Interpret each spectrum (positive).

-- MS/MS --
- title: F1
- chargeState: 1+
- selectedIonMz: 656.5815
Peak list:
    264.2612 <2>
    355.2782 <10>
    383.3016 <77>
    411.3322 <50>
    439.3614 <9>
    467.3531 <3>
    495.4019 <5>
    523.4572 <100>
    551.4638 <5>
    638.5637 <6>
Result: Tentative composition C39H78NO6+. Elutes at 24.5 min.

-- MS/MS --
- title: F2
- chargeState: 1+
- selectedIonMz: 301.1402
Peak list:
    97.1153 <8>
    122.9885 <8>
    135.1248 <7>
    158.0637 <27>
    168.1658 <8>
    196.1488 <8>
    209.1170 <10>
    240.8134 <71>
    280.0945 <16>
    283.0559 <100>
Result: Composition C16H22NaO4+; not identified further. Another ion of the same compound would help confirm this. Some main peaks are unassigned, so the spectrum may be mixed. Elutes at 24.8 min.

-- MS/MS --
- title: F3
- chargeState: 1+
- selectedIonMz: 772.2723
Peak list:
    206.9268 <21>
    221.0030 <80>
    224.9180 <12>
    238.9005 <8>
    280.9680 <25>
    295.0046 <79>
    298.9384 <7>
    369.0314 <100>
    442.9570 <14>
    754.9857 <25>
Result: Reads as siloxane background ion. This scan alone may not settle the call. Elutes at 23.8 min.

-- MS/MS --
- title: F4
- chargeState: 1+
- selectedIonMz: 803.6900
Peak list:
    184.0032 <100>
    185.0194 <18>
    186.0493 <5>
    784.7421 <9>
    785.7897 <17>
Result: Tentative composition C46H94N2O6P+. What was isolated is the M+2 isotope of that ion. Elutes at 23.9 min.

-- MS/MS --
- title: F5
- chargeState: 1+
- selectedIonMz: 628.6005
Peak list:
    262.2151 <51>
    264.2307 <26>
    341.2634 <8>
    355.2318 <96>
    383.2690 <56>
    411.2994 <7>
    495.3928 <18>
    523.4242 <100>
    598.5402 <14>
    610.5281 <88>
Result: Composition C42H78NO2+; not identified further. This scan alone may not settle the call. Some main peaks are unassigned, so the spectrum may be mixed. Elutes at 23.6 min.

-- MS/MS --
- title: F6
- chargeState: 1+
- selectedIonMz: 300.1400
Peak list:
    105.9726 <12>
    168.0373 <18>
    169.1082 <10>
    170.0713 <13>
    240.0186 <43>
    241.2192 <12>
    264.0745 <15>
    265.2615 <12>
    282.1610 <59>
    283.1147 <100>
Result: Precursor loses NH3 to 283.1147. Small ions: 169.1082 C7H13N4O+. No confident formula. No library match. Elutes at 24.8 min.

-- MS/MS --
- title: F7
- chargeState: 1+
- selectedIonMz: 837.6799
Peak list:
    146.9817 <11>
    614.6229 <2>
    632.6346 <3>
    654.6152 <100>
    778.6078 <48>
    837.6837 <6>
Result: Likely the lipid SM 42:1;O2 (C47H95N2O6P, [M+Na]+). Elutes at 24.3 min.
Peak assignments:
837.6837 C47H95N2NaO6P+ (precursor)
778.6078 C44H86NNaO6P+ (loss of C3H9N)
654.6152 C42H81NNaO2+ (loss of C5H14NO4P)
146.9817 C2H5NaO4P+

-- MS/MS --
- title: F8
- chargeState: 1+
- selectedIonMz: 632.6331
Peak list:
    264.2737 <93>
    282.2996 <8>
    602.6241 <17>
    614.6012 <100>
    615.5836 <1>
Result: Tentative composition C42H82NO2+. This scan alone may not settle the call. Elutes at 25.4 min.
Peak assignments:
614.6012 C42H78O2+•
602.6241 C41H80NO+ (loss of CH2O)

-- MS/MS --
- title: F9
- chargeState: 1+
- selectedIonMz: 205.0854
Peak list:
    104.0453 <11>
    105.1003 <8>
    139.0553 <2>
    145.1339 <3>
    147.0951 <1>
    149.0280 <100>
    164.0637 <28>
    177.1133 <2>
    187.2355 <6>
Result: Ion C12H13O3+, likely [M+H]+ of C12H12O3; structure open. Some main peaks are unassigned, so the spectrum may be mixed. Elutes at 24.7 min.

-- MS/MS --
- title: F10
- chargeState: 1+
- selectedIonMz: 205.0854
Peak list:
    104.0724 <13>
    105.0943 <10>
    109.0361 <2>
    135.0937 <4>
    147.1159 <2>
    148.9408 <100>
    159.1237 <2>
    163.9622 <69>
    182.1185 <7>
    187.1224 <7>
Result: Composition C12H13O3+; not identified further. This scan alone may not settle the call. Some main peaks are unassigned, so the spectrum may be mixed. Elutes at 23.6 min.

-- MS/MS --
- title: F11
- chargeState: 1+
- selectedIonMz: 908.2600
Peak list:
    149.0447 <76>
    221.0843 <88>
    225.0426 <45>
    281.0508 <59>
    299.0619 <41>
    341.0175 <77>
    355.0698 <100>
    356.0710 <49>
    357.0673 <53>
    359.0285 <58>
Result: Small ions: 149.0447 C5H9O5+. No confident formula. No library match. Elutes at 24.0 min.

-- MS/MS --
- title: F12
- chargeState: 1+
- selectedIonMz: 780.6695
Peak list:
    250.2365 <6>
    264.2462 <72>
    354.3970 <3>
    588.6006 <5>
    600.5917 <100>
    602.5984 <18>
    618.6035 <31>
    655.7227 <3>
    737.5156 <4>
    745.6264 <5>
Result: Composition C47H90NO7+; not identified further. This scan alone may not settle the call. Elutes at 24.0 min.

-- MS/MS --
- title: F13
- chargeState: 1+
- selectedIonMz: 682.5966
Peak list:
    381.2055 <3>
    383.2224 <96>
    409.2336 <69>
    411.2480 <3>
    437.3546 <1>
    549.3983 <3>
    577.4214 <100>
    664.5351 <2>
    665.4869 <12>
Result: Composition C41H80NO6+; not identified further. This scan alone may not settle the call. Some main peaks are unassigned, so the spectrum may be mixed. Elutes at 24.7 min.

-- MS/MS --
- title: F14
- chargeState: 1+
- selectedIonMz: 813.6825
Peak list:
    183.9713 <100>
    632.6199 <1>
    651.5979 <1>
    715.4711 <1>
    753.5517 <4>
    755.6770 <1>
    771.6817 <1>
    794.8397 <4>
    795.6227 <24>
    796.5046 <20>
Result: Tentative composition C47H94N2O6P+. This scan alone may not settle the call. Some main peaks are unassigned, so the spectrum may be mixed. Elutes at 23.9 min.

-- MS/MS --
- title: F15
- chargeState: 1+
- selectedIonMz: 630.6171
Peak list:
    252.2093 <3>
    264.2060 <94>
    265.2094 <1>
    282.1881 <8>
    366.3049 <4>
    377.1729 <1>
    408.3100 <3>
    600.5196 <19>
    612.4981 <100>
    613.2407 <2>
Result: Composition C42H80NO2+; not identified further. This scan alone may not settle the call. Some main peaks are unassigned, so the spectrum may be mixed. Elutes at 24.4 min.

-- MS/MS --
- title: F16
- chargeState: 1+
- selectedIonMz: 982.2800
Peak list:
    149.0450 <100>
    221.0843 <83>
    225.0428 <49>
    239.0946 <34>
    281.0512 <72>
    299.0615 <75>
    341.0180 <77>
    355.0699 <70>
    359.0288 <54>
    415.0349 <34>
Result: No confident formula. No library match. Elutes at 24.6 min.

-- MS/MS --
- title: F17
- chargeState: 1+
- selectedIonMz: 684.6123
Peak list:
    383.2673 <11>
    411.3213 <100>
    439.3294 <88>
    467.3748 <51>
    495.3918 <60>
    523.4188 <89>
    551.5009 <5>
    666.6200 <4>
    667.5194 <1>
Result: Tentative composition C41H82NO6+. Some main peaks are unassigned, so the spectrum may be mixed. Elutes at 25.2 min.

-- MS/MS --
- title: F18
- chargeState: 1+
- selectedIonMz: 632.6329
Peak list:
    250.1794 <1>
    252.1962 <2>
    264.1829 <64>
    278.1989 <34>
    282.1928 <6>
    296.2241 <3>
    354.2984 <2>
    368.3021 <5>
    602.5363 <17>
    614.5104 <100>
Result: Reads as inorganic or metal-containing ion. Elutes at 25.1 min.

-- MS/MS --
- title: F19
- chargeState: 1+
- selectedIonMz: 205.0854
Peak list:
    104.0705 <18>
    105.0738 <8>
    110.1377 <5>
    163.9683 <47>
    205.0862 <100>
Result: Composition C12H13O3+; not identified further. This scan alone may not settle the call. Elutes at 23.6 min.

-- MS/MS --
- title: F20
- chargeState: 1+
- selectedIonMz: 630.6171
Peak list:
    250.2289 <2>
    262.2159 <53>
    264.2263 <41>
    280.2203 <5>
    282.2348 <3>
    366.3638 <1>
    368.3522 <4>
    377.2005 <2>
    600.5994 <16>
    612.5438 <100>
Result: Tentative composition C42H80NO2+. This scan alone may not settle the call. Some main peaks are unassigned, so the spectrum may be mixed. Elutes at 24.5 min.

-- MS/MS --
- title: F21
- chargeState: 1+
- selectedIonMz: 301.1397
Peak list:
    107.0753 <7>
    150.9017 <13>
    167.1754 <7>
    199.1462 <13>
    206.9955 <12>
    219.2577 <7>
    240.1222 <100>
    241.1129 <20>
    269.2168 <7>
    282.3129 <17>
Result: Tentative composition C16H22NaO4+. Another ion of the same compound would help confirm this. Some main peaks are unassigned, so the spectrum may be mixed. Elutes at 23.9 min.

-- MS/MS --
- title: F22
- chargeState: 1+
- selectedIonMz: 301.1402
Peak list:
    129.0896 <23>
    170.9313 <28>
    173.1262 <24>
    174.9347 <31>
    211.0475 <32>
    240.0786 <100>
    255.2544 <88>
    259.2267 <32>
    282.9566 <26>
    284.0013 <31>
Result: Composition C16H22NaO4+; not identified further. Another ion of the same compound would help confirm this. Some main peaks are unassigned, so the spectrum may be mixed. Elutes at 24.5 min.

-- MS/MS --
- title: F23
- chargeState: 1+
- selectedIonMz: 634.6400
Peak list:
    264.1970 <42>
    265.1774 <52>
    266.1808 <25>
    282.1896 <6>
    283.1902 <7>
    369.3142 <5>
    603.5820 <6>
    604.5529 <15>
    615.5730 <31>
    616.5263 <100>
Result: Tentative composition C42H82NO2+. What was isolated is the M+2 isotope of that ion. Elutes at 25.3 min.

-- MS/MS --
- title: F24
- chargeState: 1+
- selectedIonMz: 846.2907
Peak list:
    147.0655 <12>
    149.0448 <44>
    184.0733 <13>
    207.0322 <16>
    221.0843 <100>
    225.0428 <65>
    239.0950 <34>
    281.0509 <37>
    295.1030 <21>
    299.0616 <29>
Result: Small ions: 149.0448 C5H9O5+, 147.0655 C6H11O4+. No confident formula. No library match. Elutes at 24.4 min.

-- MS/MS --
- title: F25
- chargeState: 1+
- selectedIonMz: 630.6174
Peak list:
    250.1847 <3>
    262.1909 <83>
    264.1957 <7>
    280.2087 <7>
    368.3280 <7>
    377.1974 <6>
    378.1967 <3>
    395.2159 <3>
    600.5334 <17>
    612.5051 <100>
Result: Composition C42H80NO2+; not identified further. This scan alone may not settle the call. Some main peaks are unassigned, so the spectrum may be mixed. Elutes at 24.7 min.

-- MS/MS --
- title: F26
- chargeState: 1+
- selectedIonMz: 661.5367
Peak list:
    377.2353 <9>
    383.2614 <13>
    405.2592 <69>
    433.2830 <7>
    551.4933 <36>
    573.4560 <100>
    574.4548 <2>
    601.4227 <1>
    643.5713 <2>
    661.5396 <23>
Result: Composition C39H74NaO6+; not identified further. This scan alone may not settle the call. Some main peaks are unassigned, so the spectrum may be mixed. Elutes at 24.6 min.

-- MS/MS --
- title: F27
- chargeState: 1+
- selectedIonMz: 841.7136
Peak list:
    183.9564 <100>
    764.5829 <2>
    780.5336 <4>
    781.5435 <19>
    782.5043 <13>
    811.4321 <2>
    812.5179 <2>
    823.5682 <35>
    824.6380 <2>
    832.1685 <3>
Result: Tentative composition C49H98N2O6P+. This scan alone may not settle the call. Elutes at 24.1 min.

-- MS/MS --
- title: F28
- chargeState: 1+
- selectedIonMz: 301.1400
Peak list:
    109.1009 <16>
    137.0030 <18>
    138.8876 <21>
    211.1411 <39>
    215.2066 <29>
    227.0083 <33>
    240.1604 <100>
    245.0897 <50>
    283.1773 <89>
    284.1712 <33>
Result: Composition C16H22NaO4+; not identified further. Another ion of the same compound would help confirm this. Some main peaks are unassigned, so the spectrum may be mixed. Elutes at 24.0 min.

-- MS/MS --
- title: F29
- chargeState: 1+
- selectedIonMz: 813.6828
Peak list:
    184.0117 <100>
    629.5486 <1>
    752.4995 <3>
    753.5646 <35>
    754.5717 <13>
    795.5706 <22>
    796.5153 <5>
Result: Tentative composition C47H94N2O6P+. Elutes at 23.6 min.

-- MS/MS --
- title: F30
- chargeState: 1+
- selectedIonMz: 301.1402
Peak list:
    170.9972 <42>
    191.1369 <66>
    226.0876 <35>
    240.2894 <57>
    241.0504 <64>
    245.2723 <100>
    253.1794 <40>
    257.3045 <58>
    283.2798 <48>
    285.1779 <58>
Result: Composition C16H22NaO4+; not identified further. Another ion of the same compound would help confirm this. Some main peaks are unassigned, so the spectrum may be mixed. Elutes at 25.2 min.

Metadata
Sample origin: Homo sapiens
Mass spectrometer: LTQ Velos ETD
Sample: material: blood plasma; clinical group: undiagnosed disease network participant (proband or relative); method: LC-MS/MS lipidomics, positive mode
Data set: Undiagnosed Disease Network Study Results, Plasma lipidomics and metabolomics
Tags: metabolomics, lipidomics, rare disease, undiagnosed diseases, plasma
